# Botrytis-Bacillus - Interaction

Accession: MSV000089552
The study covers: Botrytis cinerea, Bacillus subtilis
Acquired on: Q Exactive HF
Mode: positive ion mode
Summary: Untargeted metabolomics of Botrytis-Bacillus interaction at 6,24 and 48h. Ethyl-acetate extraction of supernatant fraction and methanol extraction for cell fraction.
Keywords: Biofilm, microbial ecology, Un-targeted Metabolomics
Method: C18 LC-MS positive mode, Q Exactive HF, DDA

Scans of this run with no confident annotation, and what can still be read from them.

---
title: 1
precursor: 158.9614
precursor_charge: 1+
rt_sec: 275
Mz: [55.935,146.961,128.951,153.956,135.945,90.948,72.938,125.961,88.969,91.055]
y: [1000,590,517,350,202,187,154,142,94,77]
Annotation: Reads as inorganic or metal-containing ion. Estimated probability 0.80.

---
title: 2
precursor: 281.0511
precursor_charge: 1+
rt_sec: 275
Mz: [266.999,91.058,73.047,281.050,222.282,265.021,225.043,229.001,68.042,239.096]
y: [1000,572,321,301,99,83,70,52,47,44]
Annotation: Reads as siloxane background ion. Estimated probability 0.95.

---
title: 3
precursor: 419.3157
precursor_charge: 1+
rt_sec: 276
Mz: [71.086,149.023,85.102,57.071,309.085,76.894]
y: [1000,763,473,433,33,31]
label: ["C5H11+","C8H5O3+","C6H13+","C4H9+",null,null]
Annotation: C26H43O4+; most likely C26H42O4 as [M+H]+. No structure assigned. Estimated probability 0.98.
Chance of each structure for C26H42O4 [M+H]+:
Diisononyl phthalate, CC(C)CCCCCCOC(=O)c1ccccc1C(=O)OCCCCCCC(C)C 0.30
Bis(3,5,5-trimethylhexyl) phthalate, CC(CCOC(=O)c1ccccc1C(=O)OCCC(C)CC(C)(C)C)CC(C)(C)C 0.05
bis(2,4-dimethylheptyl) benzene-1,2-dicarboxylate, CCCC(C)CC(C)COC(=O)c1ccccc1C(=O)OCC(C)CC(C)CCC 0.03
not listed 0.62

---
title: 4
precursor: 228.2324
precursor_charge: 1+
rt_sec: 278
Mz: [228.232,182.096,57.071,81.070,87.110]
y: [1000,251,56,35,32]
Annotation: Ion formula probably C14H30NO+.

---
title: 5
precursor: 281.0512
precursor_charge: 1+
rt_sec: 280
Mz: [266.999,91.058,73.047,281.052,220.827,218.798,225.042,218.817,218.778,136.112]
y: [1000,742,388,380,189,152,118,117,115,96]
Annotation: Reads as siloxane background ion. Estimated probability 0.95.

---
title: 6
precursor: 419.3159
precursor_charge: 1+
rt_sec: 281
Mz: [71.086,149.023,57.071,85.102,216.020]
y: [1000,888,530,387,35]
label: ["C5H11+","C8H5O3+","C4H9+","C6H13+",null]
Annotation: C26H43O4+; most likely C26H42O4 as [M+H]+. No structure assigned. Estimated probability 0.98.
Chance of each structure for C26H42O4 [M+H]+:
Diisononyl phthalate, CC(C)CCCCCCOC(=O)c1ccccc1C(=O)OCCCCCCC(C)C 0.30
Bis(3,5,5-trimethylhexyl) phthalate, CC(CCOC(=O)c1ccccc1C(=O)OCCC(C)CC(C)(C)C)CC(C)(C)C 0.05
bis(2,4-dimethylheptyl) benzene-1,2-dicarboxylate, CCCC(C)CC(C)COC(=O)c1ccccc1C(=O)OCC(C)CC(C)CCC 0.03
not listed 0.62

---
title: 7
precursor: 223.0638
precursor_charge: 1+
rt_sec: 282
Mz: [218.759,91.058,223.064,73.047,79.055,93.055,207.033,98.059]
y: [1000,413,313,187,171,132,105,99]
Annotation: Fragments with one fitting formula: 93.055 C3H9O3+, 79.055 C6H7+.

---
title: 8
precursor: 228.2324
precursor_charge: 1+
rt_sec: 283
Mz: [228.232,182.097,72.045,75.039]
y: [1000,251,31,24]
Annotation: Ion formula probably C14H30NO+. This scan alone may not settle the call.

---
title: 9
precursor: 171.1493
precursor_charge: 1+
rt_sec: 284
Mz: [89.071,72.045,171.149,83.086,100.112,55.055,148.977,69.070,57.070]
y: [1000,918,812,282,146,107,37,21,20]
label: ["C3H9N2O+ loss of C6H10","C3H6NO+ loss of C6H13N","C9H19N2O+ precursor","C6H11+ loss of C3H8N2O","C6H14N+ loss of C3H5NO","C4H7+",null,null,null]
Annotation: C9H19N2O+; most likely C9H18N2O as [M+H]+. No structure assigned. Estimated probability 0.90.
Chance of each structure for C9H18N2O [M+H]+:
3-Cyclohexyl-1,1-dimethylurea, CN(C)C(=O)NC1CCCCC1 0.28
not listed 0.72

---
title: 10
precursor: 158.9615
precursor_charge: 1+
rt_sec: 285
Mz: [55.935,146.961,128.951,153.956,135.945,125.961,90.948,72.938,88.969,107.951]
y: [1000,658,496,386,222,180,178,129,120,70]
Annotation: Reads as inorganic or metal-containing ion. Estimated probability 0.80.

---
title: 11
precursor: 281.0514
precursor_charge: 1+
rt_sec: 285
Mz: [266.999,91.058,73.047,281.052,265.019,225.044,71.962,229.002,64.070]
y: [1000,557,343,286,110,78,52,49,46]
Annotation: Reads as siloxane background ion. Estimated probability 0.95.

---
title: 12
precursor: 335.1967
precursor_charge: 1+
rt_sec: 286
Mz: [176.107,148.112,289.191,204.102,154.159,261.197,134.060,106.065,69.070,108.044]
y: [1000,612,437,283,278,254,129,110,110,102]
label: ["C11H14NO+","C10H14N+","C17H25N2O2+ loss of CH2O2","C12H14NO2+","C10H20N+","C16H25N2O+ loss of C2H2O3","C8H8NO+","C7H8N+","C5H9+","C6H6NO+"]
Annotation: C18H27N2O4+; most likely C18H26N2O4 as [M+H]+. No structure assigned. Class: Carboxylic acids and derivatives. Estimated probability 0.86.

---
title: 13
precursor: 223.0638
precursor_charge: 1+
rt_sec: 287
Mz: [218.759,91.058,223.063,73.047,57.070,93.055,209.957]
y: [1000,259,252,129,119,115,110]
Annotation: Fragments with one fitting formula: 93.055 C3H9O3+, 57.070 C4H9+.

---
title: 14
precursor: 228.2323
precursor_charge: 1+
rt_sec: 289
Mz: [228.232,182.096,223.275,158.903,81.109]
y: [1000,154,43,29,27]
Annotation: Ion formula probably C14H30NO+. This scan alone may not settle the call.

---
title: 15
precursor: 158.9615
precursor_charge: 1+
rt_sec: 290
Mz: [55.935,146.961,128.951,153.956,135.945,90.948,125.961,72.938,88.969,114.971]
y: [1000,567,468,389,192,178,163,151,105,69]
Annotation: Reads as inorganic or metal-containing ion. Estimated probability 0.80.

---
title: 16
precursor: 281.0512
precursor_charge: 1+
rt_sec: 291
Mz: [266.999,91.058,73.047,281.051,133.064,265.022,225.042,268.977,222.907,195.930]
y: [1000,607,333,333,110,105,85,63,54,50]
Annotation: Reads as siloxane background ion. Estimated probability 0.95.

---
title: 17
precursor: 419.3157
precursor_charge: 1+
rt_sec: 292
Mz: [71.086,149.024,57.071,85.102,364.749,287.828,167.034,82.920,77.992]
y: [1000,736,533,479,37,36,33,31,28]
label: ["C5H11+","C8H5O3+","C4H9+","C6H13+",null,null,null,null,null]
Annotation: C26H43O4+; most likely C26H42O4 as [M+H]+. No structure assigned. Estimated probability 0.98.
Chance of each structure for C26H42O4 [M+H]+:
Diisononyl phthalate, CC(C)CCCCCCOC(=O)c1ccccc1C(=O)OCCCCCCC(C)C 0.30
Bis(3,5,5-trimethylhexyl) phthalate, CC(CCOC(=O)c1ccccc1C(=O)OCCC(C)CC(C)(C)C)CC(C)(C)C 0.05
bis(2,4-dimethylheptyl) benzene-1,2-dicarboxylate, CCCC(C)CC(C)COC(=O)c1ccccc1C(=O)OCC(C)CC(C)CCC 0.03
not listed 0.62

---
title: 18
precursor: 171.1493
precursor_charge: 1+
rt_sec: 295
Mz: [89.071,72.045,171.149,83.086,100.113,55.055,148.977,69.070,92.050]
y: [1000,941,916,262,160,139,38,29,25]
label: ["C3H9N2O+ loss of C6H10","C3H6NO+ loss of C6H13N","C9H19N2O+ precursor","C6H11+ loss of C3H8N2O","C6H14N+ loss of C3H5NO","C4H7+",null,null,null]
Annotation: C9H19N2O+; most likely C9H18N2O as [M+H]+. No structure assigned. Estimated probability 0.90.
Chance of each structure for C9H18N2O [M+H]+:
3-Cyclohexyl-1,1-dimethylurea, CN(C)C(=O)NC1CCCCC1 0.28
not listed 0.72

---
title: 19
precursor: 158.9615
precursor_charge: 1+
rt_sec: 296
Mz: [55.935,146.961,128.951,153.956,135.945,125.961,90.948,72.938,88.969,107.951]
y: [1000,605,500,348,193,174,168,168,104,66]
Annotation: Reads as inorganic or metal-containing ion. Estimated probability 0.80.

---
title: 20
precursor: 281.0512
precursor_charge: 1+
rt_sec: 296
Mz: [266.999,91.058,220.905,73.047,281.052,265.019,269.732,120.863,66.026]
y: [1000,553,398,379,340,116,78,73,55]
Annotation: Reads as siloxane background ion. Estimated probability 0.95.

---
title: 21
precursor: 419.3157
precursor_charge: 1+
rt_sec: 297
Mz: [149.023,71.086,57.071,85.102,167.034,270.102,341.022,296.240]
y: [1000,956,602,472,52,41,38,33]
label: ["C8H5O3+","C5H11+","C4H9+","C6H13+","C8H7O4+",null,null,null]
Annotation: C26H43O4+; most likely C26H42O4 as [M+H]+. No structure assigned. Estimated probability 0.98.
Chance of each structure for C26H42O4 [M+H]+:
Diisononyl phthalate, CC(C)CCCCCCOC(=O)c1ccccc1C(=O)OCCCCCCC(C)C 0.30
Bis(3,5,5-trimethylhexyl) phthalate, CC(CCOC(=O)c1ccccc1C(=O)OCCC(C)CC(C)(C)C)CC(C)(C)C 0.05
bis(2,4-dimethylheptyl) benzene-1,2-dicarboxylate, CCCC(C)CC(C)COC(=O)c1ccccc1C(=O)OCC(C)CC(C)CCC 0.03
not listed 0.62

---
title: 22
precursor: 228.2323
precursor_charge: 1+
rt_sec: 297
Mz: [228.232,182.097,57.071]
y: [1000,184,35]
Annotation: Ion formula probably C14H30NO+.

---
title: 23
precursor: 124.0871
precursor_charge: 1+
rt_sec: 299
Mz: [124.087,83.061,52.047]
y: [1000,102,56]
label: ["C6H10N3+ precursor","C4H7N2+ loss of C2H3N",null]
Annotation: The ion is C6H10N3+. This scan alone may not settle the call. Estimated probability 0.98.

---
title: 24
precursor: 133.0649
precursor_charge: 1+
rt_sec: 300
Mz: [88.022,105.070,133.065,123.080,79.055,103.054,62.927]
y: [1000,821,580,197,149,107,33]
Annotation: The ion is C9H9O+.

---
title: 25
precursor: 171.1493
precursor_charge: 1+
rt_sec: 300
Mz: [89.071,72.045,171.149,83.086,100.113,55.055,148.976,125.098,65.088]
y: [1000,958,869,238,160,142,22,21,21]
label: ["C3H9N2O+ loss of C6H10","C3H6NO+ loss of C6H13N","C9H19N2O+ precursor","C6H11+ loss of C3H8N2O","C6H14N+ loss of C3H5NO","C4H7+",null,null,null]
Annotation: C9H19N2O+; most likely C9H18N2O as [M+H]+. No structure assigned. Estimated probability 0.90.
Chance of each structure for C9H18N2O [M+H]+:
3-Cyclohexyl-1,1-dimethylurea, CN(C)C(=O)NC1CCCCC1 0.28
not listed 0.72

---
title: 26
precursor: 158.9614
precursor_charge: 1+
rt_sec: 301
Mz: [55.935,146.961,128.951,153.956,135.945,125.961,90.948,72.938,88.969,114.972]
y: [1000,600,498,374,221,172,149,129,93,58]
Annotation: Reads as inorganic or metal-containing ion. Estimated probability 0.80.

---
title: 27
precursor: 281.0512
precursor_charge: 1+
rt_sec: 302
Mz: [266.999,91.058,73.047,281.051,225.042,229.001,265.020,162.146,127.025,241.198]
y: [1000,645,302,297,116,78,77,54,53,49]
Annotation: Reads as siloxane background ion. Estimated probability 0.95.

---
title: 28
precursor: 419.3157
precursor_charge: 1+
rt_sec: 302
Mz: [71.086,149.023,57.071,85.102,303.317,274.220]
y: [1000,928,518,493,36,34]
label: ["C5H11+","C8H5O3+","C4H9+","C6H13+",null,null]
Annotation: C26H43O4+; most likely C26H42O4 as [M+H]+. No structure assigned. Estimated probability 0.98.
Chance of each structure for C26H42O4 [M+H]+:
Diisononyl phthalate, CC(C)CCCCCCOC(=O)c1ccccc1C(=O)OCCCCCCC(C)C 0.30
Bis(3,5,5-trimethylhexyl) phthalate, CC(CCOC(=O)c1ccccc1C(=O)OCCC(C)CC(C)(C)C)CC(C)(C)C 0.05
bis(2,4-dimethylheptyl) benzene-1,2-dicarboxylate, CCCC(C)CC(C)COC(=O)c1ccccc1C(=O)OCC(C)CC(C)CCC 0.03
not listed 0.62

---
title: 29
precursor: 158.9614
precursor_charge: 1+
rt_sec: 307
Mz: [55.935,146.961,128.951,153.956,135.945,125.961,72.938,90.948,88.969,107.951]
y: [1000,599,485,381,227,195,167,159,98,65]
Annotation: Reads as inorganic or metal-containing ion. Estimated probability 0.80.

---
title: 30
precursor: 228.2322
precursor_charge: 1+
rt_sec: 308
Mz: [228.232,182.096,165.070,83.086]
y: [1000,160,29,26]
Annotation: Ion formula probably C14H30NO+.
